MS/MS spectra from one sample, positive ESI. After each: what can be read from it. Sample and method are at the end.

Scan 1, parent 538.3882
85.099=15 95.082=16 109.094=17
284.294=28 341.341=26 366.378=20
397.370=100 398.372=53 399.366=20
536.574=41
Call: Tentative composition C27H57NO7P+. Eluted at 8.7 min.

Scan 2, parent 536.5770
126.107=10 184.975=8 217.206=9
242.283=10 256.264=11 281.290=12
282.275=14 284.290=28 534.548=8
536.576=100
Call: Tentative composition C36H74NO+. A better scan would help confirm this. Eluted at 10.3 min.

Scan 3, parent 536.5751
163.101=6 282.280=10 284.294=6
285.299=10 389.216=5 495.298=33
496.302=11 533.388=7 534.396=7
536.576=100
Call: Tentative composition C36H74NO+. A better scan would help confirm this. Eluted at 9.8 min.

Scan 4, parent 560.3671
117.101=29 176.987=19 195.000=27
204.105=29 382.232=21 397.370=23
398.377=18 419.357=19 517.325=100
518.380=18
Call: A weak lead: LPE 22:0, C27H56NO7P, [M+Na]+. Eluted at 8.9 min.

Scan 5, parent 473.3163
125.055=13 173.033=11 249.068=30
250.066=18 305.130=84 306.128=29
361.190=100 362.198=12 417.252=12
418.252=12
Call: C29H46O3P+; most likely C29H45O3P as [M+H]+. No structure assigned. A better scan would help confirm this. Confidence 0.86. Eluted at 9.8 min.
Peaks: 305.130 C17H22O3P+; 361.190 C21H30O3P+; 417.252 C25H38O3P+ (C4H8 lost)
Chance of each structure for C29H45O3P [M+H]+: bis(2,4-ditert-butylphenyl) methyl phosphite, COP(Oc1ccc(C(C)(C)C)cc1C(C)(C)C)Oc1ccc(C(C)(C)C)cc1C(C)(C)C (24%); CC(C)(C)c1ccc(OP(C)(=O)Oc2ccc(C(C)(C)C)cc2C(C)(C)C)c(C(C)(C)C)c1 (7%); Cc1cc(C(C)(C)C)c(OP(O)Oc2ccc(C(C)(C)C)cc2C(C)(C)C)c(C(C)(C)C)c1 (3%); none of these (66%)

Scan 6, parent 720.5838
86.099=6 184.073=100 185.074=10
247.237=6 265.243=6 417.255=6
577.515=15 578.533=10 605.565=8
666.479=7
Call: Likely the lipid PC O-32:0 (C40H82NO7P, [M+H]+). Confidence 0.74. Eluted at 10.0 min.
Peaks: 577.515 C37H69O4+; 605.565 C36H78O4P+

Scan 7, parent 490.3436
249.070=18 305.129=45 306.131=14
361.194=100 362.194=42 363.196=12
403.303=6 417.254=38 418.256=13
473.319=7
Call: Tentative composition C31H44N3O2+. A better scan would help confirm this. Eluted at 9.8 min.

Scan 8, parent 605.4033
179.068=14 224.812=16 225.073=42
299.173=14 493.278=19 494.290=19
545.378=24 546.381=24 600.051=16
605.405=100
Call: Tentative composition C33H58NaO8+. A better scan would help confirm this. Eluted at 10.3 min.

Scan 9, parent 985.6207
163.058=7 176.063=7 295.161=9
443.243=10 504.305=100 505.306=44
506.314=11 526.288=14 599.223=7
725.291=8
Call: Tentative composition C46H96N2NaO14P2+. A better scan would help confirm this. Confidence 0.69. Eluted at 7.4 min.

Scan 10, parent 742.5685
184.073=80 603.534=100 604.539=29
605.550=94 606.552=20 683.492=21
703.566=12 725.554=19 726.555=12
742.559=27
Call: A weak lead: PC O-34:3, C42H80NO7P, [M+H]+. A better scan would help confirm this. Confidence 0.68. Eluted at 9.7 min.
Peaks: 603.534 C39H71O4+; 605.550 C39H73O4+; 703.566 C40H80O7P+ (C2HN lost)

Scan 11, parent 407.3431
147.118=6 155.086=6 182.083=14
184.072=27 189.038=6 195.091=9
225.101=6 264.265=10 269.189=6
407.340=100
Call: By mass alone: 155.086 C12H11+. Formula: undetermined. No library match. Eluted at 8.6 min.

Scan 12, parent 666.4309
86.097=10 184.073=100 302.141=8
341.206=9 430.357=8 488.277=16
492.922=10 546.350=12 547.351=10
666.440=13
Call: C33H65NO10P+; most likely C33H64NO10P as [M+H]+. No structure assigned. Class: Glycerophospholipids. A better scan would help confirm this. Confidence 0.70. Eluted at 7.4 min.
Peaks: 86.097 C5H12N+; 341.206 C15H34O6P+; 547.351 C32H52O5P+

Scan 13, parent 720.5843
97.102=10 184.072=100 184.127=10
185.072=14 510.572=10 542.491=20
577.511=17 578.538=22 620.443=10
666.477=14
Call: A weak lead: PC O-32:0, C40H82NO7P, [M+H]+. A better scan would help confirm this. Confidence 0.67. Eluted at 10.5 min.
Peaks: 97.102 C7H13+

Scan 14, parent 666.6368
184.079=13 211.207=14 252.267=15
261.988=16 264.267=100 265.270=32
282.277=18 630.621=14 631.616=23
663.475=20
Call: Likely the lipid Cer 42:1;O3 (C42H83NO4, [M+H]+). Eluted at 9.9 min.

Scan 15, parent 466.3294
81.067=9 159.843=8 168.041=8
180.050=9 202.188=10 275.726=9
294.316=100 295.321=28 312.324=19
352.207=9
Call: A weak lead: LPE O-18:1, C23H48NO6P, [M+H]+. Confidence 0.64. Eluted at 7.6 min.
Peaks: 168.041 C4H11NO4P+; 294.316 C20H40N+; 312.324 C20H42NO+

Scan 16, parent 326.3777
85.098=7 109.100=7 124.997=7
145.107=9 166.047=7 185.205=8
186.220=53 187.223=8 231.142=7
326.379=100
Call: [M]+ of C22H48N; a weak lead is Didecyl-dimethylammonium, CCCCCCCCCC[N+](C)(C)CCCCCCCCCC or something close to it. Eluted at 7.8 min.

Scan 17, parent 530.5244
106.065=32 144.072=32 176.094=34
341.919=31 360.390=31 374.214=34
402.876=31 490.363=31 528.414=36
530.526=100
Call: Tentative composition C34H69NNaO+. This ion alone may not settle the call. Much of the strong signal is not assigned to this ion. Eluted at 9.7 min.

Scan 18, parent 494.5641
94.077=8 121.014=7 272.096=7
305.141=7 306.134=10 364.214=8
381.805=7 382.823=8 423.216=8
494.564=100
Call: Tentative composition C34H72N+. A better scan would help confirm this. Eluted at 9.8 min.

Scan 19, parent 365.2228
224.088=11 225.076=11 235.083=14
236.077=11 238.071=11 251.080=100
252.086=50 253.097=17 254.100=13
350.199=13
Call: Tentative composition C23H29N2O2+. Confidence 0.57. Eluted at 9.1 min.
Peaks: 251.080 C15H11N2O2+; 253.097 C15H13N2O2+
Chance of each structure for C23H28N2O2 [M+H]+: CCCCNc1ccc(N(C)CCCC)c2c1C(=O)c1ccccc1C2=O (in silico) (5%); 1-(butylamino)-4-(3-methylbutylamino)anthracene-9,10-dione, CCCCNc1ccc(NCCC(C)C)c2c1C(=O)c1ccccc1C2=O (4%); CC(C)CNc1ccc(N(C)CC(C)C)c2c1C(=O)c1ccccc1C2=O (in silico) (3%); CCCCCNc1ccc(NCCCC)c2c1C(=O)c1ccccc1C2=O (in silico) (3%); none of these (85%)

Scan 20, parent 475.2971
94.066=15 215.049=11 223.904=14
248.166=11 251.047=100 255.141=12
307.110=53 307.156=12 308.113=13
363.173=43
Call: Tentative composition C28H44O4P+. Eluted at 8.3 min.

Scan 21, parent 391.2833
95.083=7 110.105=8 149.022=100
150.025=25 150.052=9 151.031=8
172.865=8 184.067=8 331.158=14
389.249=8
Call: C24H39O4+; most likely C24H38O4 as [M+H]+. No structure assigned. Class: Benzene and substituted derivatives. Confidence 0.78. Eluted at 9.8 min.
Peaks: 149.022 C8H5O3+

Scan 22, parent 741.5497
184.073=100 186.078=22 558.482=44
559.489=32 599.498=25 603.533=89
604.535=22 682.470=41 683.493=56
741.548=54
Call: Tentative composition C39H79N2NaO7P+. A better scan would help confirm this. Confidence 0.63. Eluted at 8.9 min.
Peaks: 682.470 C36H70NNaO7P+ (C3H9N lost); 683.493 C37H73NaO7P+ (C2H6N2 lost); 741.548 C39H79N2NaO7P+ (precursor)

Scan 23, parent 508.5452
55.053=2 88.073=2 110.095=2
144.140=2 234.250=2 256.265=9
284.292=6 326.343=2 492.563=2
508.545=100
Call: Tentative composition C34H70NO+. Eluted at 9.9 min.

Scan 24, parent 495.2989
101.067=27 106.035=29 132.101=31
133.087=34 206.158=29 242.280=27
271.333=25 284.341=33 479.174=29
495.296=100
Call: Tentative composition C29H45NaO3P+. This ion alone may not settle the call. Eluted at 9.8 min.

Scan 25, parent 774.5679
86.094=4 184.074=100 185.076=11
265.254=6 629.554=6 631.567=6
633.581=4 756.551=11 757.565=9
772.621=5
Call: A weak lead: PC 34:2;O, C42H80NO9P, [M+H]+. Confidence 0.57. Eluted at 9.9 min.
Peaks: 631.567 C41H75O4+; 633.581 C41H77O4+; 756.551 C42H79NO8P+ (H2O lost)

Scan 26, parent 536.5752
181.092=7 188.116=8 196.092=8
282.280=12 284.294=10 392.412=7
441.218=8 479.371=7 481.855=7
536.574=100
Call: Tentative composition C36H74NO+. Eluted at 9.2 min.

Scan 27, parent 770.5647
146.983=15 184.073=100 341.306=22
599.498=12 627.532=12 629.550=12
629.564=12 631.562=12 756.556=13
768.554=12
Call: Tentative composition C43H81NO8P+. Class: Glycerophospholipids. Confidence 0.74. Eluted at 8.8 min.
Peaks: 146.983 C4H4O4P+; 341.306 C21H41O3+; 599.498 C39H67O4+; 627.532 C41H71O4+; 629.550 C41H73O4+; 631.562 C41H75O4+; 756.556 C42H79NO8P+ (CH2 lost)

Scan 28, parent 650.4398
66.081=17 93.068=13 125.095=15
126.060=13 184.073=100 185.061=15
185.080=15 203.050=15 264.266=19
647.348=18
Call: A weak lead: PC 25:1;O, C33H64NO9P, [M+H]+. Confidence 0.60. Eluted at 7.8 min.
Peaks: 125.095 C8H13O+; 264.266 C18H34N+

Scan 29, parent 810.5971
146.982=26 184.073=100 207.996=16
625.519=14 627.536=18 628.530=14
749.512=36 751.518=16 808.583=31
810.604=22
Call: Likely the lipid PC 38:4 (C46H84NO8P, [M+H]+). Confidence 0.74. Eluted at 10.4 min.
Peaks: 146.982 C4H4O4P+; 627.536 C41H71O4+; 628.530 C40H70NO4+; 810.604 C46H85NO8P+ (precursor)

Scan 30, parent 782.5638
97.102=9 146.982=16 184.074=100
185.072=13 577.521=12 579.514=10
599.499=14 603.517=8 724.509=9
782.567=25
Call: Tentative composition C42H82NNaO8P+. Confidence 0.66. Eluted at 7.7 min.
Peaks: 97.102 C7H13+; 579.514 C40H67O2+; 782.567 C42H82NNaO8P+ (precursor)

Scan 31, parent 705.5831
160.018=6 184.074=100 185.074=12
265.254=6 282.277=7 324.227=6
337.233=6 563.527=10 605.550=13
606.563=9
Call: A weak lead: SM 34:0;O2, C39H81N2O6P, [M+H]+. A better scan would help confirm this. Confidence 0.69. Eluted at 8.9 min.
Peaks: 265.254 C18H33O+; 282.277 C18H36NO+; 324.227 C15H35NO4P+

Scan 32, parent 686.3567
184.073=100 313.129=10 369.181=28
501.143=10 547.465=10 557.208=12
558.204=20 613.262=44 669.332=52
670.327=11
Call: Tentative composition C34H58NO9P2+. A better scan would help confirm this. Confidence 0.77. Eluted at 8.6 min.
Peaks: 501.143 C22H31O9P2+; 557.208 C26H39O9P2+; 558.204 C25H38NO9P2+; 613.262 C30H47O9P2+ (C4H11N lost); 669.332 C34H55O9P2+ (NH3 lost); 670.327 C33H54NO9P2+ (CH4 lost)

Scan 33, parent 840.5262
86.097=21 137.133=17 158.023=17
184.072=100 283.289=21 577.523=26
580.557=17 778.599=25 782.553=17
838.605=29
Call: By mass alone: 137.133 C10H17+, 86.097 C5H12N+. Formula: undetermined. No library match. Eluted at 7.9 min.

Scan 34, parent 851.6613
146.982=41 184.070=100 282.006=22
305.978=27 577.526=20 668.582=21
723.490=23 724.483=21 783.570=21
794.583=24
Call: Tentative composition C47H93N2NaO7P+. This ion alone may not settle the call. Confidence 0.70. Eluted at 9.4 min.
Peaks: 146.982 C2H5NaO4P+

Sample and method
Study organism: Homo sapiens
Instrument: maXis
Preparation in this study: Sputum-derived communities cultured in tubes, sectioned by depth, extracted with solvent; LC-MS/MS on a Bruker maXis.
Study design: Cultured microbial communities from cystic fibrosis sputum were grown in tubes and sectioned along an oxygen gradient. Tubes were treated with antibiotics (tobramycin) or left untreated, and sections were profiled by LC-MS.
Material: sputum culture section
Project: 3D WinCF Tubes
Keywords: cystic fibrosis
MassIVE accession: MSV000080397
